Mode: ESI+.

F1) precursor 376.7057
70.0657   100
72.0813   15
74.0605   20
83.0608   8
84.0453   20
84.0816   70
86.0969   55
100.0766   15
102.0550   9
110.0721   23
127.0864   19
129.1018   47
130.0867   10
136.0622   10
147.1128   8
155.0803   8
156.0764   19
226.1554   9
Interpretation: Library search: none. No formula scored well. Small ions: 147.1128 C6H15N2O2+, 136.0622 C5H6N5+, 130.0867 C6H12NO2+, 110.0721 C5H8N3+, 102.0550 C4H8NO2+, 100.0766 C5H10NO+, 86.0969 C5H12N+, 84.0816 C5H10N+, 84.0453 C4H6NO+, 83.0608 C4H7N2+, 74.0605 C3H8NO+, 72.0813 C4H10N+, 70.0657 C4H8N+. Often a marker: 110.0721 (histidine immonium), 86.0969 (leucine or isoleucine immonium), 84.0816 (lysine or pipecolate immonium); isomers are possible.

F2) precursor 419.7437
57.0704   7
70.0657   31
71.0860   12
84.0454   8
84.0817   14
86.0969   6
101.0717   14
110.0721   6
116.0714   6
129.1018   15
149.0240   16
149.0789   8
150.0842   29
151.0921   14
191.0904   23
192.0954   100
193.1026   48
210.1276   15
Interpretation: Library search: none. No formula scored well. Small ions: 116.0714 C5H10NO2+, 110.0721 C5H8N3+, 101.0717 C4H9N2O+, 86.0969 C5H12N+, 84.0817 C5H10N+, 71.0860 C5H11+, 70.0657 C4H8N+, 57.0704 C4H9+. Often a marker: 70.0657 (proline immonium); isomers are possible.

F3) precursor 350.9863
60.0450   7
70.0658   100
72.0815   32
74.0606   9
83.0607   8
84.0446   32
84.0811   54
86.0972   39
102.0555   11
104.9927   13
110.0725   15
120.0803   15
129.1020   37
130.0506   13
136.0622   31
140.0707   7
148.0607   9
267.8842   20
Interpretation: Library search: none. No formula scored well. Small ions: 136.0622 C5H6N5+, 130.0506 C5H8NO3+, 102.0555 C4H8NO2+, 86.0972 C5H12N+, 84.0811 C5H10N+, 84.0446 C4H6NO+, 83.0607 C4H7N2+, 74.0606 C3H8NO+, 72.0815 C4H10N+, 70.0658 C4H8N+, 60.0450 C2H6NO+. Often a marker: 136.0622 (protonated adenine), 86.0972 (leucine or isoleucine immonium), 84.0811 (lysine or pipecolate immonium); isomers are possible.

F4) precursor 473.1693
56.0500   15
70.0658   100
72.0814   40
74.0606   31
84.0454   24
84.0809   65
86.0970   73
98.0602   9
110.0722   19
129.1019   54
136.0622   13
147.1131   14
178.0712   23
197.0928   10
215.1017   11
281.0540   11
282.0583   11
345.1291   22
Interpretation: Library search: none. No formula scored well. Small ions: 147.1131 C6H15N2O2+, 136.0622 C5H6N5+, 110.0722 C5H8N3+, 98.0602 C5H8NO+, 86.0970 C5H12N+, 84.0809 C5H10N+, 74.0606 C3H8NO+, 72.0814 C4H10N+, 70.0658 C4H8N+, 56.0500 C3H6N+. Often a marker: 110.0722 (histidine immonium), 86.0970 (leucine or isoleucine immonium), 84.0809 (lysine or pipecolate immonium); isomers are possible.

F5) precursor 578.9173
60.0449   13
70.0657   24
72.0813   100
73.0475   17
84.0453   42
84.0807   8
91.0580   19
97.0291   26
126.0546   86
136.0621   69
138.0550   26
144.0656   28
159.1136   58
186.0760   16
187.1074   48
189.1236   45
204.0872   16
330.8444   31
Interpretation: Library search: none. No formula scored well. Small ions: 159.1136 C7H15N2O2+, 144.0656 C6H10NO3+, 136.0621 C5H6N5+, 97.0291 C5H5O2+, 84.0807 C5H10N+, 84.0453 C4H6NO+, 72.0813 C4H10N+, 70.0657 C4H8N+, 60.0449 C2H6NO+. Often a marker: 136.0621 (protonated adenine), 84.0453 (glutamate or glutamine fragment), 70.0657 (proline immonium); isomers are possible.

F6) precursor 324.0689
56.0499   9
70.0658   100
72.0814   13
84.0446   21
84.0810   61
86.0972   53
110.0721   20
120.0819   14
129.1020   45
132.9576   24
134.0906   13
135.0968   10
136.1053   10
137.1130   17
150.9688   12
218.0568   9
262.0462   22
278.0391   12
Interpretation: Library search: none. No formula scored well. Small ions: 110.0721 C5H8N3+, 86.0972 C5H12N+, 84.0810 C5H10N+, 84.0446 C4H6NO+, 72.0814 C4H10N+, 70.0658 C4H8N+, 56.0499 C3H6N+. Often a marker: 110.0721 (histidine immonium), 86.0972 (leucine or isoleucine immonium), 84.0810 (lysine or pipecolate immonium); isomers are possible.

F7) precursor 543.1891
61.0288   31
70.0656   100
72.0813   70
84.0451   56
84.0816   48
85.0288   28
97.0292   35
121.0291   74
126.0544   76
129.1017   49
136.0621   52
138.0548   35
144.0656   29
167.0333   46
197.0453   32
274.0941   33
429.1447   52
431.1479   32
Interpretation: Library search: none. No formula scored well. Small ions: 144.0656 C6H10NO3+, 136.0621 C5H6N5+, 97.0292 C5H5O2+, 85.0288 C4H5O2+, 84.0816 C5H10N+, 84.0451 C4H6NO+, 72.0813 C4H10N+, 70.0656 C4H8N+, 61.0288 C2H5O2+. Often a marker: 136.0621 (protonated adenine), 84.0816 (lysine or pipecolate immonium), 84.0451 (glutamate or glutamine fragment); isomers are possible.

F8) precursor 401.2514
60.0564   9
70.0657   43 C4H8N+
72.0813   9 C4H10N+
84.0453   6 C4H6NO+
84.0817   37 C5H10N+
86.0970   100 C5H12N+
110.0721   5 C5H8N3+
112.0865   6 C5H10N3+
115.0870   9 C5H11N2O+
116.0712   12 C5H10NO2+
120.0815   9 C8H10N+
129.1020   15 C6H13N2O+
136.0758   8 C8H10NO+
156.1129   14 C7H14N3O+
158.0934   16 C6H12N3O2+
175.1191   43 C6H15N4O2+
271.1768   14 C12H23N4O3+
401.2473   36
Interpretation: Tentative composition C17H33N6O5+.

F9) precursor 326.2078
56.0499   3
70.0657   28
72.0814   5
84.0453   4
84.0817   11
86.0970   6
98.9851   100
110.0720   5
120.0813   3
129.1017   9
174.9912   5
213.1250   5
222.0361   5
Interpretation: Ion C16H28N3O4+, likely [M+H]+ of C16H27N3O4; structure open. Much of the strong signal is not assigned to this ion.

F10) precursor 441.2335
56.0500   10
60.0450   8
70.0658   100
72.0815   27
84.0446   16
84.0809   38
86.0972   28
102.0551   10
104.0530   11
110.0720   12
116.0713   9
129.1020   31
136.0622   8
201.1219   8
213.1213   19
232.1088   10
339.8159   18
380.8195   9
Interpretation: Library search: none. No formula scored well. Small ions: 136.0622 C5H6N5+, 116.0713 C5H10NO2+, 110.0720 C5H8N3+, 102.0551 C4H8NO2+, 86.0972 C5H12N+, 84.0809 C5H10N+, 84.0446 C4H6NO+, 72.0815 C4H10N+, 70.0658 C4H8N+, 60.0450 C2H6NO+, 56.0500 C3H6N+. Often a marker: 86.0972 (leucine or isoleucine immonium), 84.0809 (lysine or pipecolate immonium), 84.0446 (glutamate or glutamine fragment); isomers are possible.

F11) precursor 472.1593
70.0658   19 C4H8N+
72.0814   5 C4H10N+
84.0446   3
84.0810   10 C5H10N+
86.0972   6 C5H12N+
110.0710   5 C5H8N3+
120.0447   7 C7H6NO+
129.1019   9 C6H13N2O+
136.0622   4 C5H6N5+
178.0712   100 C6H12NO5+
179.0753   4
222.9149   4
297.1073   4
Interpretation: Tentatively 10-Formyldihydrofolate, Nc1nc2c(c(=O)[nH]1)N=C(CN(C=O)c1ccc(C(=O)NC(CCC(=O)O)C(=O)O)cc1)CN2 (C20H21N7O7, [M+H]+).
Candidates for C20H21N7O7 [M+H]+, with the chance of each: 10-Formyldihydrofolate, Nc1nc2c(c(=O)[nH]1)N=C(CN(C=O)c1ccc(C(=O)NC(CCC(=O)O)C(=O)O)cc1)CN2: 67% | Nc1nc2c(c(=O)[nH]1)N=C(CNc1ccc(C(=O)NC(CCC(=O)OC=O)C(=O)O)cc1)CN2: 7% | Nc1nc2c(c(=O)[nH]1)N(C=O)C(CNc1ccc(C(=O)NC(CCC(=O)O)C(=O)O)cc1)C=N2: 5% | Nc1nc2c(c(=O)[nH]1)N=C(CNc1ccc(C(=O)N(C=O)C(CCC(=O)O)C(=O)O)cc1)CN2: 4% | none of these: 17%

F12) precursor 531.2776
70.0657   100 C4H8N+
72.0813   25 C4H10N+
84.0451   11 C4H6NO+
84.0817   26 C5H10N+
86.0970   9 C5H12N+
97.0291   9 C5H5O2+
129.1019   29 C6H13N2O+
136.0622   15 C5H6N5+
141.1029   30 C7H13N2O+
159.1138   6 C7H15N2O2+
167.0823   7 C8H11N2O2+
169.0962   20 C6H11N5O+•
185.0934   10 C8H13N2O3+
187.1075   7
236.1038   8 C11H14N3O3+
254.1160   12 C13H18O5+•
256.1278   9
325.1501   8 C13H25O9+
Interpretation: Tentative composition C22H39N6O9+. The call may need more than this one scan.

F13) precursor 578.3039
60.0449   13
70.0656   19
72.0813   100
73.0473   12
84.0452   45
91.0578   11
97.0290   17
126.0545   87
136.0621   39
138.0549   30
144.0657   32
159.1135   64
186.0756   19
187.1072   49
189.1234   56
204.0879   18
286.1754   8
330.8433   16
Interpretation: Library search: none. No formula scored well. Small ions: 159.1135 C7H15N2O2+, 144.0657 C6H10NO3+, 136.0621 C5H6N5+, 97.0290 C5H5O2+, 84.0452 C4H6NO+, 72.0813 C4H10N+, 70.0656 C4H8N+, 60.0449 C2H6NO+. Often a marker: 136.0621 (protonated adenine), 84.0452 (glutamate or glutamine fragment), 70.0656 (proline immonium); isomers are possible.

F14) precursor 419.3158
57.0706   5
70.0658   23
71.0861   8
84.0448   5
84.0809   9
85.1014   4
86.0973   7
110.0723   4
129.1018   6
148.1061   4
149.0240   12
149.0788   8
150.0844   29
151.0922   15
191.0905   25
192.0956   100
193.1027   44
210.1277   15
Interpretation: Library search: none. No formula scored well. Small ions: 86.0973 C5H12N+, 84.0809 C5H10N+, 71.0861 C5H11+, 70.0658 C4H8N+, 57.0706 C4H9+. Often a marker: 70.0658 (proline immonium); isomers are possible.

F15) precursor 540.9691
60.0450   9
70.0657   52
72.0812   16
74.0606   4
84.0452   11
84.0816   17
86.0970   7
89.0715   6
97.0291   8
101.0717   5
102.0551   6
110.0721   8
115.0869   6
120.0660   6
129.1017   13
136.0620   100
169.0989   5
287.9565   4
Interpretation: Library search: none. No formula scored well. Small ions: 136.0620 C5H6N5+, 120.0660 C4H10NO3+, 115.0869 C5H11N2O+, 110.0721 C5H8N3+, 102.0551 C4H8NO2+, 101.0717 C4H9N2O+, 97.0291 C5H5O2+, 89.0715 C3H9N2O+, 86.0970 C5H12N+, 84.0816 C5H10N+, 84.0452 C4H6NO+, 72.0812 C4H10N+, 70.0657 C4H8N+, 60.0450 C2H6NO+. Often a marker: 136.0620 (protonated adenine), 84.0816 (lysine or pipecolate immonium), 70.0657 (proline immonium); isomers are possible.

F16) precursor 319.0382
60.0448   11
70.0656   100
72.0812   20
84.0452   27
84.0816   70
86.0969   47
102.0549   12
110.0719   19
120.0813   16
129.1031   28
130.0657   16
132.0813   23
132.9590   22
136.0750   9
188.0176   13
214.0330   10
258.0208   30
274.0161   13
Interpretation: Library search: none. No formula scored well. Small ions: 130.0657 C9H8N+, 110.0719 C5H8N3+, 102.0549 C4H8NO2+, 86.0969 C5H12N+, 84.0816 C5H10N+, 84.0452 C4H6NO+, 72.0812 C4H10N+, 70.0656 C4H8N+, 60.0448 C2H6NO+. Often a marker: 130.0657 (indole methylene), 110.0719 (histidine immonium), 86.0969 (leucine or isoleucine immonium); isomers are possible.

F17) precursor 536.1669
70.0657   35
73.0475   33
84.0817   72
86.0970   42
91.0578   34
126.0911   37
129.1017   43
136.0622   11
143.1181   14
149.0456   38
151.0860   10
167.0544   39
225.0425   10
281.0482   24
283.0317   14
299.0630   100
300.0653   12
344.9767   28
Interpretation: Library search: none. No formula scored well. Small ions: 143.1181 C7H15N2O+, 136.0622 C5H6N5+, 86.0970 C5H12N+, 70.0657 C4H8N+. Often a marker: 86.0970 (leucine or isoleucine immonium), 70.0657 (proline immonium); isomers are possible.

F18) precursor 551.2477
70.0658   100 C4H8N+
72.0813   11 C4H10N+
84.0454   13 C4H6NO+
84.0818   19 C5H10N+
86.0971   12 C5H12N+
97.0291   7 C5H5O2+
102.0551   9 C4H8NO2+
110.0721   10 C5H8N3+
127.0865   8 C6H11N2O+
129.1018   20
136.0622   35 C5H6N5+
136.0758   36 C8H10NO+
137.0661   9
155.0812   28
172.1081   7 C7H14N3O2+
193.0971   9 C10H13N2O2+
253.1184   6
306.9210   7
Interpretation: Tentative composition C24H35N6O9+. The call may need more than this one scan.
Candidates for C24H34N6O9 [M+H]+, with the chance of each: CC(NC(=O)C1CCCN1C(=O)C(CC(N)=O)NC(=O)C(Cc1ccc(O)cc1)NC(=O)C(N)CO)C(=O)O (in silico): 12% | none of these: 88%

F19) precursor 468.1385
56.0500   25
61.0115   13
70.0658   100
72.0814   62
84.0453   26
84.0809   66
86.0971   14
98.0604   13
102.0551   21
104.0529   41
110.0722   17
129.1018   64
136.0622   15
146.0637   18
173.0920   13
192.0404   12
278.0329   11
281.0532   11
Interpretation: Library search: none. No formula scored well. Small ions: 136.0622 C5H6N5+, 102.0551 C4H8NO2+, 98.0604 C5H8NO+, 86.0971 C5H12N+, 84.0809 C5H10N+, 84.0453 C4H6NO+, 72.0814 C4H10N+, 70.0658 C4H8N+, 56.0500 C3H6N+. Often a marker: 136.0622 (protonated adenine), 84.0809 (lysine or pipecolate immonium), 84.0453 (glutamate or glutamine fragment); isomers are possible.

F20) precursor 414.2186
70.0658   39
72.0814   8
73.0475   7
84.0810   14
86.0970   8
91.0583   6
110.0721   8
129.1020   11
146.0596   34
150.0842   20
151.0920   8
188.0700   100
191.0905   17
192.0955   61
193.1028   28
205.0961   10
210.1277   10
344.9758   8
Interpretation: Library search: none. No formula scored well. Small ions: 110.0721 C5H8N3+, 86.0970 C5H12N+, 84.0810 C5H10N+, 72.0814 C4H10N+, 70.0658 C4H8N+. Often a marker: 70.0658 (proline immonium); isomers are possible.

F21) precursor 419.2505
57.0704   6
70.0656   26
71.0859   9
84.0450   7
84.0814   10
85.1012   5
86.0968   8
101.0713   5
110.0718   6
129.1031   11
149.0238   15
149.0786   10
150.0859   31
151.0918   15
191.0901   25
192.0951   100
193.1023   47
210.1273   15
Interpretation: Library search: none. No formula scored well. Small ions: 129.1031 C6H13N2O+, 110.0718 C5H8N3+, 101.0713 C4H9N2O+, 86.0968 C5H12N+, 85.1012 C6H13+, 84.0814 C5H10N+, 84.0450 C4H6NO+, 71.0859 C5H11+, 70.0656 C4H8N+, 57.0704 C4H9+. Often a marker: 70.0656 (proline immonium); isomers are possible.

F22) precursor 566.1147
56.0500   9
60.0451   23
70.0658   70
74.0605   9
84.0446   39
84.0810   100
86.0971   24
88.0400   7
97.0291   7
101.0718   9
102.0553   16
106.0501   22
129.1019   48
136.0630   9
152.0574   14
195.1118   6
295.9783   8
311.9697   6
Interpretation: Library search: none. No formula scored well. Small ions: 106.0501 C3H8NO3+, 102.0553 C4H8NO2+, 101.0718 C4H9N2O+, 97.0291 C5H5O2+, 88.0400 C3H6NO2+, 86.0971 C5H12N+, 84.0810 C5H10N+, 84.0446 C4H6NO+, 74.0605 C3H8NO+, 70.0658 C4H8N+, 60.0451 C2H6NO+, 56.0500 C3H6N+. Often a marker: 86.0971 (leucine or isoleucine immonium), 84.0810 (lysine or pipecolate immonium), 84.0446 (glutamate or glutamine fragment); isomers are possible.

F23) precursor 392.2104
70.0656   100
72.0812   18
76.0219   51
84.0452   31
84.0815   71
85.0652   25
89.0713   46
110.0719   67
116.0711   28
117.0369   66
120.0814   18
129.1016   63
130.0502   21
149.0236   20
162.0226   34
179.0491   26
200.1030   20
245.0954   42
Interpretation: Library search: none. No formula scored well. Small ions: 130.0502 C5H8NO3+, 120.0814 C8H10N+, 116.0711 C5H10NO2+, 110.0719 C5H8N3+, 89.0713 C3H9N2O+, 85.0652 C5H9O+, 84.0815 C5H10N+, 84.0452 C4H6NO+, 72.0812 C4H10N+, 70.0656 C4H8N+. Often a marker: 120.0814 (phenylalanine immonium), 110.0719 (histidine immonium), 84.0815 (lysine or pipecolate immonium); isomers are possible.

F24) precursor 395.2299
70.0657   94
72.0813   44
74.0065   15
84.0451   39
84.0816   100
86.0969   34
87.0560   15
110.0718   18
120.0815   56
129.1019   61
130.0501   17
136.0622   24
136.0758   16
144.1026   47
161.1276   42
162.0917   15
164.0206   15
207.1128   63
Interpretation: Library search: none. No formula scored well. Small ions: 144.1026 C7H14NO2+, 136.0758 C8H10NO+, 136.0622 C5H6N5+, 130.0501 C5H8NO3+, 120.0815 C8H10N+, 110.0718 C5H8N3+, 87.0560 C3H7N2O+, 86.0969 C5H12N+, 84.0816 C5H10N+, 84.0451 C4H6NO+, 72.0813 C4H10N+, 70.0657 C4H8N+. Often a marker: 136.0758 (tyrosine immonium), 136.0622 (protonated adenine), 120.0815 (phenylalanine immonium); isomers are possible.

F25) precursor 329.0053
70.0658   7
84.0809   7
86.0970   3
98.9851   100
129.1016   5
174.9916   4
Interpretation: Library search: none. No formula scored well. Small ions: 84.0809 C5H10N+, 70.0658 C4H8N+.

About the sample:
Study organism: Rattus norvegicus
Acquired on: Thermo Q Exactive HF-X Orbitrap
Preparation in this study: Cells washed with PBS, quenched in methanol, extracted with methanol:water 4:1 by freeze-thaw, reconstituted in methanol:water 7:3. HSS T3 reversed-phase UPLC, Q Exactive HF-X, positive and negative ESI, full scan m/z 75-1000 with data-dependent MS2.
Run details: method: positive ion mode, reversed phase HSS T3; chromatography: Reversed phase; ACQUITY UPLC HSS T3 (100 x 2.1mm,1.8um); material: Rat H9C2 cell line
Study: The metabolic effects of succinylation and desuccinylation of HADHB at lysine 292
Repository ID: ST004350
